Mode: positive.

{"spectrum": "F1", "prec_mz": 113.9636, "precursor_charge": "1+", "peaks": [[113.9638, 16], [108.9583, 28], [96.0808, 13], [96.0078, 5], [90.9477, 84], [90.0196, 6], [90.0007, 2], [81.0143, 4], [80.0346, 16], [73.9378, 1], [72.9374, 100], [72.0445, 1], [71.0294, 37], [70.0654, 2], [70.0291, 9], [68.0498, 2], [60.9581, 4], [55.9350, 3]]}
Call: Probably not a sample metabolite as such: iron adduct ion, FeC2H4NO+. Retention time: 157 s.

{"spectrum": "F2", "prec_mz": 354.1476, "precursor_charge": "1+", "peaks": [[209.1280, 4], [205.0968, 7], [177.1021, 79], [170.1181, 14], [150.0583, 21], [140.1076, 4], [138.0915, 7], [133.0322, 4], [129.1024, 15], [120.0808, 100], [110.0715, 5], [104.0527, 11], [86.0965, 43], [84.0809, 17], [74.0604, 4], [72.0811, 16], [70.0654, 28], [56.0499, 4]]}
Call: Fragment formulas: 177.1021 C10H13N2O+, 120.0808 C8H10N+. Ion C16H24N3O4S+, likely [M+H]+ of C16H23N3O4S; structure open. Class: Carboxylic acids and derivatives. Retention time: 152 s.
Chance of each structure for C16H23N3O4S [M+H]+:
0.30 Gly-Phe-Met, CSCCC(NC(=O)C(Cc1ccccc1)NC(=O)CN)C(=O)O
0.07 Phe-Gly-Met, CSCCC(NC(=O)CNC(=O)C(N)Cc1ccccc1)C(=O)O
0.63 not listed

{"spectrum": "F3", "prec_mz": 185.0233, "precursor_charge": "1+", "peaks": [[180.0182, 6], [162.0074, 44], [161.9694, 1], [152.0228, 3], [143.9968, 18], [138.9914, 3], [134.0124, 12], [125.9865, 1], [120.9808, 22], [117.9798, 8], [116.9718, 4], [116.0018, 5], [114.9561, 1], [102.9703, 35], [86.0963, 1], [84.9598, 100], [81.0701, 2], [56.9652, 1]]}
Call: Probably not a sample metabolite as such: calcium adduct ion, CaC5H9N2O3+. Retention time: 150 s.

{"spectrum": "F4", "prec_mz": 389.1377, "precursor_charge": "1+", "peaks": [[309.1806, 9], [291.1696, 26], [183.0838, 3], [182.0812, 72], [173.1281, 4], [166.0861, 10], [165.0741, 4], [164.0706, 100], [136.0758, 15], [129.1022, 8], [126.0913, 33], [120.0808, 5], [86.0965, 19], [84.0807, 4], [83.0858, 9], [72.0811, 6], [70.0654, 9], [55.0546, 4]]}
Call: Low-mass fragments fit 136.0758 C8H10NO+, 129.1022 C6H13N2O+, 126.0913 C7H12NO+, 86.0965 C5H12N+, 83.0858 C6H11+, 72.0811 C4H10N+, 70.0654 C4H8N+. Often a marker: 136.0758 (tyrosine immonium), 86.0965 (leucine or isoleucine immonium); isomers are possible. Tentative formulas, best first: C16H25N2O7S+ (97% of fragment height). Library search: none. Retention time: 153 s.

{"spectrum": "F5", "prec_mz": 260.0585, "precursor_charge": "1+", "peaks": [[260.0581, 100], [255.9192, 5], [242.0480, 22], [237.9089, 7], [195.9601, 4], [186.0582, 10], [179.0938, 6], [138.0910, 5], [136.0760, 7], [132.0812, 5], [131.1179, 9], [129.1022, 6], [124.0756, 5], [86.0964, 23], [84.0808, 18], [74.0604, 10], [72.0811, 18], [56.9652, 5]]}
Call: Mass differences fit H2O to 242.0480, C2H2O3 to 186.0582. Ion formula probably C10H14NO5S+. This spectrum alone may not be enough to confirm it. Retention time: 145 s.

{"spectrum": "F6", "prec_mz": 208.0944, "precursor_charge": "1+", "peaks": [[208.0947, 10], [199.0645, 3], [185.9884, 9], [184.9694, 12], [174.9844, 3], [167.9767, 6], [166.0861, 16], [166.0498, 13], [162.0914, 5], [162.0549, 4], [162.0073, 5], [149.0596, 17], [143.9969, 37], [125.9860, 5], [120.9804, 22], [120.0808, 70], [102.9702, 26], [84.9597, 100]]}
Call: Composition C9H15NNaO3+; not identified further. Another ion of the same compound would help confirm this. Some main peaks are unassigned, so the spectrum may be mixed. Retention time: 155 s.

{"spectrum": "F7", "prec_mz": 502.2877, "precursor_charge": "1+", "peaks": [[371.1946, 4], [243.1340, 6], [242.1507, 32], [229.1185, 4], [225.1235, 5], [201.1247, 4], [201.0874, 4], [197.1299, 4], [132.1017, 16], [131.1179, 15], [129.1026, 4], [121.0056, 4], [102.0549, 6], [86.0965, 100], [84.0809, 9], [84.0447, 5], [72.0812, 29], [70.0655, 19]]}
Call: Fragments: 242.1507 C11H20N3O3+, 86.0965 C5H12N+. Ion formula probably C22H40N5O8+. Retention time: 145 s.

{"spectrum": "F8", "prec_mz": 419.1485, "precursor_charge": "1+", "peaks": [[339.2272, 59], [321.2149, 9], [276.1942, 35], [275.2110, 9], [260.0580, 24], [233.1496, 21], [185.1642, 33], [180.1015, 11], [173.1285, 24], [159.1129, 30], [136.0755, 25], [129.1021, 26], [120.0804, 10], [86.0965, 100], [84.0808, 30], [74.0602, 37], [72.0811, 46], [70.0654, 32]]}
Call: Low-mass fragments fit 173.1285 C8H17N2O2+, 159.1129 C7H15N2O2+, 120.0804 C8H10N+, 86.0965 C5H12N+, 84.0808 C5H10N+, 74.0602 C3H8NO+, 72.0811 C4H10N+, 70.0654 C4H8N+. Often a marker: 86.0965 (leucine or isoleucine immonium), 84.0808 (lysine or pipecolate immonium), 70.0654 (proline immonium); isomers are possible. No formula scored well. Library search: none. Retention time: 146 s.

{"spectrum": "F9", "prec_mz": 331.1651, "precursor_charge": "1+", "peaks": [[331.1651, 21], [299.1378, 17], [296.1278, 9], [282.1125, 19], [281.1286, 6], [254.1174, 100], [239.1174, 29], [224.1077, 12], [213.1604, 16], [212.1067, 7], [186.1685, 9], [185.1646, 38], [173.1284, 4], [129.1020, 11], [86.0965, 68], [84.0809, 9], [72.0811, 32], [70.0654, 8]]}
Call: Tentative formulas, best first: C18H23N2O4+ (94% of fragment height). Top candidate: [M+H]+ of C18H22N2O4. Under C18H23N2O4+: assigned ions: 299.1378 C17H19N2O3+, 282.1125 C17H16NO3+, 254.1174 C16H16NO2+, 239.1174 C15H15N2O+, 86.0965 C5H12N+, 72.0811 C4H10N+. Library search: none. Retention time: 144 s.

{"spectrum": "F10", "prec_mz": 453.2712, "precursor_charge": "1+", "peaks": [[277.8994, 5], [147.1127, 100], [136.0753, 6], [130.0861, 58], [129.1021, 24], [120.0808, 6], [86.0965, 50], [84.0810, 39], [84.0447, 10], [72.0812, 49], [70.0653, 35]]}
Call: Low-mass fragments fit 147.1127 C6H15N2O2+, 130.0861 C6H12NO2+, 120.0808 C8H10N+, 86.0965 C5H12N+, 84.0810 C5H10N+, 84.0447 C4H6NO+, 72.0812 C4H10N+, 70.0653 C4H8N+. Often a marker: 86.0965 (leucine or isoleucine immonium), 84.0810 (lysine or pipecolate immonium), 70.0653 (proline immonium); isomers are possible. No formula scored well. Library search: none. Retention time: 154 s.

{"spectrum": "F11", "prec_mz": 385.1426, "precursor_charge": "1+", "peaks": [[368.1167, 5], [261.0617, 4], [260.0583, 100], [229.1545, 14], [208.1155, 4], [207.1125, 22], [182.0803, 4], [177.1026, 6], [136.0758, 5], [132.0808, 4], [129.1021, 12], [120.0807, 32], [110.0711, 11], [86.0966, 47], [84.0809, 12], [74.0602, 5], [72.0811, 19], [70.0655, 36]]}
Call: Tentative formulas, best first: C17H25N2O6S+ (93% of fragment height). Under C17H25N2O6S+: main product ions: 260.0583 C10H14NO5S+, 120.0807 C8H10N+, 86.0966 C5H12N+, 70.0655 C4H8N+. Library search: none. Retention time: 149 s.

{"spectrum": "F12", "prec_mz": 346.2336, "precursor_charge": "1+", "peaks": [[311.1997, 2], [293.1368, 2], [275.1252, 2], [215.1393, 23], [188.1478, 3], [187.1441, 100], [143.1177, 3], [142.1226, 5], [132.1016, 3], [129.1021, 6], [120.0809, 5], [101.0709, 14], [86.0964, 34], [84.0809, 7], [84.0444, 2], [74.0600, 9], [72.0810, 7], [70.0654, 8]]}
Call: Fragment formulas: 215.1393 C10H19N2O3+, 187.1441 C9H19N2O2+, 86.0964 C5H12N+. Tentatively Thr-Leu-Ile, CCC(C)C(NC(=O)C(CC(C)C)NC(=O)C(N)C(C)O)C(=O)O or a related isomer (C16H31N3O5, [M+H]+). Class: Polypeptides. Retention time: 154 s.
Chance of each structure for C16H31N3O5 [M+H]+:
0.13 Thr-Ile-Ile, CCC(C)C(NC(=O)C(NC(=O)C(N)C(C)O)C(C)CC)C(=O)O
0.07 Thr-Ile-Leu, CCC(C)C(NC(=O)C(N)C(C)O)C(=O)NC(CC(C)C)C(=O)O
0.05 Thr-Leu-Ile, CCC(C)C(NC(=O)C(CC(C)C)NC(=O)C(N)C(C)O)C(=O)O
0.75 not listed

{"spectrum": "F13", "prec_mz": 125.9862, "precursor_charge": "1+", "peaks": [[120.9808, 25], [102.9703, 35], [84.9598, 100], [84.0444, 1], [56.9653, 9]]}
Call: Probably not a sample metabolite as such: calcium adduct ion, CaC3H4NO2+. Retention time: 157 s.

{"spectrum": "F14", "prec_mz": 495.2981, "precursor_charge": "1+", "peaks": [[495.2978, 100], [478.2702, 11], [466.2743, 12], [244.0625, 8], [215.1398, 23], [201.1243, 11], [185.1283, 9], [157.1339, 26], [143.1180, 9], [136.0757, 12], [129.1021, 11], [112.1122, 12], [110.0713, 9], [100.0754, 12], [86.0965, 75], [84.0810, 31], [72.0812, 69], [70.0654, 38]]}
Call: Ion C28H39N4O4+, likely [M+H]+ of C28H38N4O4; structure open. This scan alone may not settle the call. Retention time: 149 s.

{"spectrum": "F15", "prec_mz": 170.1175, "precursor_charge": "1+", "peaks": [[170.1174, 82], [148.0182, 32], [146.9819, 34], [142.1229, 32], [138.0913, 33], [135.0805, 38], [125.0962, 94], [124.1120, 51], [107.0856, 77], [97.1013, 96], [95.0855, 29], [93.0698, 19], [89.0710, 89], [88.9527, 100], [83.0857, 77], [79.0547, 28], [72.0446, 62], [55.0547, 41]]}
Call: Mass differences fit CH4O to 138.0913, H2O + NH3 to 135.0805, CH3NO to 125.0962, CH2O2 to 124.1120. Main product ions: 125.0962 C8H13O+, 124.1120 C8H14N+, 107.0856 C8H11+, 97.1013 C7H13+, 83.0857 C6H11+, 72.0446 C3H6NO+. Composition C9H16NO2+; not identified further. Retention time: 152 s.

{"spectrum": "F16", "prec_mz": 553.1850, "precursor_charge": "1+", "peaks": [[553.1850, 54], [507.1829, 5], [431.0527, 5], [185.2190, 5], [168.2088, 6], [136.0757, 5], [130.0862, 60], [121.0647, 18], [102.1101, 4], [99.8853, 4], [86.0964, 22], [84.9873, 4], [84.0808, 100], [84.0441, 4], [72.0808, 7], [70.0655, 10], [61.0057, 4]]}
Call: Tentative formulas, best first: C21H33N2O15+ (72% of fragment height). Top candidate: [M+H]+ of C21H32N2O15. Under C21H33N2O15+: fragments: 130.0862 C6H12NO2+, 121.0647 C8H9O+, 86.0964 C5H12N+, 84.0808 C5H10N+, 72.0808 C4H10N+, 70.0655 C4H8N+. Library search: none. Retention time: 150 s.

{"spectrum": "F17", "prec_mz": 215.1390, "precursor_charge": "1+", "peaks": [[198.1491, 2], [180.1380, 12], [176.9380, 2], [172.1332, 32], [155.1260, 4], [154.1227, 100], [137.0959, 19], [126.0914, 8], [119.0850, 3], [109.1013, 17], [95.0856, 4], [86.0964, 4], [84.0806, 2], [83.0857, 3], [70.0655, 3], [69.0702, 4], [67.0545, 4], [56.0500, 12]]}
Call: Mass differences fit HNCO to 172.1332. Assigned ions: 172.1332 C9H18NO2+, 154.1227 C9H16NO+. [M+H]+ of C10H18N2O3, probably Dethiobiotin, CC1NC(=O)NC1CCCCCC(=O)O. Retention time: 157 s.
Chance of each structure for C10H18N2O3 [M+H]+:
0.76 Dethiobiotin, CC1NC(=O)NC1CCCCCC(=O)O
0.24 not listed

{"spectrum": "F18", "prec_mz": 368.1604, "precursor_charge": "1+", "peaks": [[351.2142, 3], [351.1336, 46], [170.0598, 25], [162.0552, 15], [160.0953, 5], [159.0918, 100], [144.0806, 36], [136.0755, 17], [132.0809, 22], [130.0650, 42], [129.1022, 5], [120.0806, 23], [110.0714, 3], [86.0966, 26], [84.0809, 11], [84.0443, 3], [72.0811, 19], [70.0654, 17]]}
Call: Mass differences fit NH3 to 351.1336. Likely Tryptophyltyrosine, NC(Cc1c[nH]c2ccccc12)C(=O)NC(Cc1ccc(O)cc1)C(=O)O or a close isomer (C20H21N3O4, [M+H]+). Class: Carboxylic acids and derivatives. Retention time: 153 s.
Chance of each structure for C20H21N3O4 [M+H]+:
0.70 Tryptophyltyrosine, NC(Cc1c[nH]c2ccccc12)C(=O)NC(Cc1ccc(O)cc1)C(=O)O
0.04 YW dipeptide, NC(Cc1ccc(O)cc1)C(=O)NC(Cc1c[nH]c2ccccc12)C(=O)O
0.26 not listed

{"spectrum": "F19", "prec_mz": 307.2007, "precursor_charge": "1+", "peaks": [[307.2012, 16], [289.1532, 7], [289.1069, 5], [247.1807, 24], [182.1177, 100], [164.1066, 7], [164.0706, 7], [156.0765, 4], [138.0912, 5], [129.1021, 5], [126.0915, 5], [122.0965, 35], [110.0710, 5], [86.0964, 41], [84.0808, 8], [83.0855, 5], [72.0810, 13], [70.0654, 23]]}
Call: Mass differences fit C2H4O2 to 247.1807. Ion C17H27N2O3+, likely [M+H]+ of C17H26N2O3; structure open. This scan alone may not settle the call. Retention time: 152 s.

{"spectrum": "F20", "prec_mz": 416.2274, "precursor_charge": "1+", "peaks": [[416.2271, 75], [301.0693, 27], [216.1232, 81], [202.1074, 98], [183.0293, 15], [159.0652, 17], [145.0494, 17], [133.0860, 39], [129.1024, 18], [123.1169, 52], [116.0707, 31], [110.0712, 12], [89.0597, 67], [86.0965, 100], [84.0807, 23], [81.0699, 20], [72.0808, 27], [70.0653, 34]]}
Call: Ion C20H34NO8+, likely [M+H]+ of C20H33NO8; structure open. This scan alone may not settle the call. Retention time: 156 s.

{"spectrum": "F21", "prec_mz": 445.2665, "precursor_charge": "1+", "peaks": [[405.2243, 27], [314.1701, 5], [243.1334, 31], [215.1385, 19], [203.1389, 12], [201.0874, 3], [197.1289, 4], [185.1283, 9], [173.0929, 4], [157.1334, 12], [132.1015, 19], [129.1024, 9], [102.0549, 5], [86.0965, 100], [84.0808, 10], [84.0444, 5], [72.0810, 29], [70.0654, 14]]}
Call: Fragments: 243.1334 C11H19N2O4+, 86.0965 C5H12N+. Ion C20H37N4O7+, likely [M+H]+ of C20H36N4O7; structure open. Retention time: 154 s.

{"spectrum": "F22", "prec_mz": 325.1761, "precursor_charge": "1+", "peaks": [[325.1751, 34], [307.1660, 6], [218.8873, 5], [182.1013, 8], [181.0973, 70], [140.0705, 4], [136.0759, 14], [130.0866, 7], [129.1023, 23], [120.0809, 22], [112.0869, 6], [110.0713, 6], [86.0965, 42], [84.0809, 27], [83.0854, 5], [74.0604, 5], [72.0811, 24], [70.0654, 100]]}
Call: Tentative formulas, best first: C16H25N2O5+ (88% of fragment height). Top candidate: [M+H]+ of C16H24N2O5. Under C16H25N2O5+: main product ions: 181.0973 C9H13N2O2+, 86.0965 C5H12N+, 84.0809 C5H10N+, 70.0654 C4H8N+. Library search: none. Retention time: 145 s.

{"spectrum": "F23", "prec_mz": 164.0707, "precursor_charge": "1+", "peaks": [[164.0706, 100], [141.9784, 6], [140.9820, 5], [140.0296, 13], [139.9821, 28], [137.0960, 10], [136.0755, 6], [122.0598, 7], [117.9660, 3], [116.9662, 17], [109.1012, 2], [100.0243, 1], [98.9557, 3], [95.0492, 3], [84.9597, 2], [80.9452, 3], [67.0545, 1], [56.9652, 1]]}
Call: Mass differences fit CO to 136.0755, C2H2O to 122.0598. Low-mass fragments fit 95.0492 C6H7O+. No formula scored well. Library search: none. Retention time: 148 s.

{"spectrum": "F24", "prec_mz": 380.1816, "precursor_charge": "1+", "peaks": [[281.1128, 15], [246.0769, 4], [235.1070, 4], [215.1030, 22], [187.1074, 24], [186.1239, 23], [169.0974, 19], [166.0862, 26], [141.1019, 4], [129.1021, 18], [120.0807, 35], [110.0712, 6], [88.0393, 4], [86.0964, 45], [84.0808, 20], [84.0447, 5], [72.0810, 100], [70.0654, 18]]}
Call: Fragment formulas: 120.0807 C8H10N+, 86.0964 C5H12N+, 72.0810 C4H10N+. Tentatively Val-Asp-Phe, CC(C)C(N)C(=O)NC(CC(=O)O)C(=O)NC(Cc1ccccc1)C(=O)O or a related isomer (C18H25N3O6, [M+H]+). Class: Polypeptides. Retention time: 149 s.
Chance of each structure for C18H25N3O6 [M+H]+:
0.58 Val-Asp-Phe, CC(C)C(N)C(=O)NC(CC(=O)O)C(=O)NC(Cc1ccccc1)C(=O)O
0.42 not listed

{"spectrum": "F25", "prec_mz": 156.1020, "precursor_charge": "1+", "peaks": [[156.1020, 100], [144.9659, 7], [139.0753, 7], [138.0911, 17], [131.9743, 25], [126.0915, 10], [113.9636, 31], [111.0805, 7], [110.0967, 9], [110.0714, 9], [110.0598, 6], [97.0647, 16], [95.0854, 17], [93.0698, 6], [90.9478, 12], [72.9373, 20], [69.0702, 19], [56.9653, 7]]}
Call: Mass differences fit H2O to 138.0911, CH2O to 126.0915, CH3NO to 111.0805, CH2O2 to 110.0967. Main product ions: 138.0911 C8H12NO+, 95.0854 C7H11+, 69.0702 C5H9+. Composition C8H14NO2+; not identified further. Retention time: 148 s.

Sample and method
Species: Rattus norvegicus
MS platform: maXis
Study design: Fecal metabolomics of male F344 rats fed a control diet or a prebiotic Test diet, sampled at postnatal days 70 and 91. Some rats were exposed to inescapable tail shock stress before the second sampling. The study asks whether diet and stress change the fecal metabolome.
This injection: method: C18 reverse-phase LC-MS/MS, positive polarity; material: feces
Project: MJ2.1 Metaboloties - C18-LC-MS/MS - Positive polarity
